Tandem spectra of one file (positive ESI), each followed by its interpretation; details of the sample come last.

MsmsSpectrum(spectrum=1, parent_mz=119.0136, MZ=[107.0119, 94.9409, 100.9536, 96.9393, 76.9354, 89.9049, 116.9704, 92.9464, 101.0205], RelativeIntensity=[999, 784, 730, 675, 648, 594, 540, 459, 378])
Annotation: Likely inorganic or metal-containing ion. A better scan would help confirm this. Confidence 0.75. tR 11.6 min.

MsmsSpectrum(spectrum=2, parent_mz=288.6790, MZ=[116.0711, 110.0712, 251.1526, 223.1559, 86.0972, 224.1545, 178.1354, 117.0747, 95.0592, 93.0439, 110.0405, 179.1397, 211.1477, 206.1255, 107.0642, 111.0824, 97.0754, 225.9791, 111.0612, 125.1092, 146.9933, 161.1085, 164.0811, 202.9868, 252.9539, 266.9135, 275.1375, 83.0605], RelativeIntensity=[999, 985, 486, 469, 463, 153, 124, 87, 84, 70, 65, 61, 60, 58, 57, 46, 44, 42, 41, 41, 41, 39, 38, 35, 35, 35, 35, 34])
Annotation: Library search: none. No formula scored well. Fragments with one fitting formula: 86.0972 C5H12N+. tR 11.2 min.

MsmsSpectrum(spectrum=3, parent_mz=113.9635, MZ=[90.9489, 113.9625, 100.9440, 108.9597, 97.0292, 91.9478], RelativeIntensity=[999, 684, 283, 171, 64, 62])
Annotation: Likely inorganic or metal-containing ion. Confidence 0.80. tR 11.1 min.

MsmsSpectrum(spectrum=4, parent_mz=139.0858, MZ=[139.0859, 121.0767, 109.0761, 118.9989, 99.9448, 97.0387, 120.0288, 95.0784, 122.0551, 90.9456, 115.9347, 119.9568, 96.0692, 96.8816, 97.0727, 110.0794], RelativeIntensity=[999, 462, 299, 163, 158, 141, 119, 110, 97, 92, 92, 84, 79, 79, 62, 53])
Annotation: Ion formula C7H11N2O+; adduct and structure open. A better scan would help confirm this. tR 11.4 min.

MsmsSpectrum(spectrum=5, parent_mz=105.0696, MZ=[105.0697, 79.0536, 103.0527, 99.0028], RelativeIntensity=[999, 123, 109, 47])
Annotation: Ion formula C8H9+; adduct and structure open. tR 11.2 min.

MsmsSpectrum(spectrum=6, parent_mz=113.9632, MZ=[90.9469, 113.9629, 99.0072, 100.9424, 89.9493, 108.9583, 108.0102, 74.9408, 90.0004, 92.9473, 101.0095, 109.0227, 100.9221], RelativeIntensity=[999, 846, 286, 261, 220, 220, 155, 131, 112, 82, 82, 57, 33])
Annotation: Likely inorganic or metal-containing ion. Confidence 0.80. tR 11.5 min.

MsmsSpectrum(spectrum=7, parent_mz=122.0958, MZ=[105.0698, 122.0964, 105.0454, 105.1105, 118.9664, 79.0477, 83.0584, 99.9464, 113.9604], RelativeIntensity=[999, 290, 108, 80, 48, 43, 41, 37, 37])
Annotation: Ion formula C8H12N+; adduct and structure open. A better scan would help confirm this. Confidence 0.96. tR 11.5 min.

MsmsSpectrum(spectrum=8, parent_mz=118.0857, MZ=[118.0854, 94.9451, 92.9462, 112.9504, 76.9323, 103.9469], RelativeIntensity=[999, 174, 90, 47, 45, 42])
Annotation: Ion formula probably C5H12NO2+. tR 11.7 min.

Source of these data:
Study organism: Escherichia coli
Instrument: maXis 4G
Extract: solid-phase extraction, methanol eluate
Material: culture supernatant
Medium: tryptic soy broth
Project: AMG Bloom Attack
Keywords: bacteria, cultures, bloom
MassIVE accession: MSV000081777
